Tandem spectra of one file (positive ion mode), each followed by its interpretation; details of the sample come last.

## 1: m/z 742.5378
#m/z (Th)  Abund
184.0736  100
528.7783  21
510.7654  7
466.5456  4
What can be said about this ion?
Ion formula probably C41H77NO8P+. (p = 0.81).
Peaks: 184.0736 = C5H15NO4P+

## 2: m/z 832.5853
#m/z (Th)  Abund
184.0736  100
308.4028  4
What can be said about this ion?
Likely formula C48H82NO8P ([M+H]+, ion C48H83NO8P+). Likely class: Glycerophospholipids. (p = 0.96).
Peaks: 184.0736 = C5H15NO4P+

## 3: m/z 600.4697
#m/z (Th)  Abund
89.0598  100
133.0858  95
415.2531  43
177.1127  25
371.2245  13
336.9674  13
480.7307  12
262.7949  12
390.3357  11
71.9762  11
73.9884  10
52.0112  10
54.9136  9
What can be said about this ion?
[M+NH4]+ of C30H62O10; probably Polidocanol, CCCCCCCCCCCCOCCOCCOCCOCCOCCOCCOCCOCCOCCO or a near isomer. Likely class: Organooxygen compounds. (p = 0.83).
Peaks: 415.2531 = C18H39O10+; 177.1127 = C8H17O4+; 133.0858 = C6H13O3+; 89.0598 = C4H9O2+
Chance of each structure for C30H62O10 [M+NH4]+: Polidocanol, CCCCCCCCCCCCOCCOCCOCCOCCOCCOCCOCCOCCOCCO (0.83); other (0.17)

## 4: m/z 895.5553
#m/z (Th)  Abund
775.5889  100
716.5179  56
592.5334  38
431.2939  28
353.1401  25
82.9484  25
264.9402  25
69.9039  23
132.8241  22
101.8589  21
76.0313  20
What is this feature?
Ion formula probably C50H80NaO12+. (p = 0.68).
Peaks: 353.1401 = C21H21O5+; 76.0313 = C6H4+•

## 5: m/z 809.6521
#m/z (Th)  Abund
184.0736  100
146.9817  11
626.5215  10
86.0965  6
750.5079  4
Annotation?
A weak lead: SM 42:4;O2, C47H89N2O6P, [M+H]+. This scan alone may not settle the call. (p = 0.64).
Peaks: 184.0736 = C5H15NO4P+; 86.0965 = C5H12N+

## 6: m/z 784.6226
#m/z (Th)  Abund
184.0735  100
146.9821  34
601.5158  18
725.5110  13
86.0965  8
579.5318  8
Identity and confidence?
Ion formula probably C45H87NO7P+. This spectrum alone may not be enough to confirm it. (p = 0.61).
Peaks: 184.0735 = C5H15NO4P+; 86.0965 = C5H12N+

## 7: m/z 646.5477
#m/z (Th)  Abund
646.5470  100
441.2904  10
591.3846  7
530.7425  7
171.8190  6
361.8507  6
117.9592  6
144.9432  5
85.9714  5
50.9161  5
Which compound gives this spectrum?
Reads as inorganic or metal-containing ion. (p = 0.65).

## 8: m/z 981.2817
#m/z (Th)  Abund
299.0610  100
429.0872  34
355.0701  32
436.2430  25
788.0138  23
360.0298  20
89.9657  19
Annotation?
Reads as siloxane background ion. (p = 0.95).

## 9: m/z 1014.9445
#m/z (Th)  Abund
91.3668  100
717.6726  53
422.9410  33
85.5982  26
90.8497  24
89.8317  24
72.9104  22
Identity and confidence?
Ion formula probably C65H124NO6+. Some main peaks are unassigned, so the spectrum may be mixed.

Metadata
Species: Homo sapiens
Instrument: Thermo Q Exactive Orbitrap
Material: prostate cancer cells
Extract: butanol-methanol 1:1
Genotype: THEM6 knockout 2 (CRISPR)
Strain: 22Rv1
Sample: condition: 22rv1_T6_KO2; chromatography: Reversed phase; Acquity CSH C18 (100 x 2.1mm, 1.7um)
Project: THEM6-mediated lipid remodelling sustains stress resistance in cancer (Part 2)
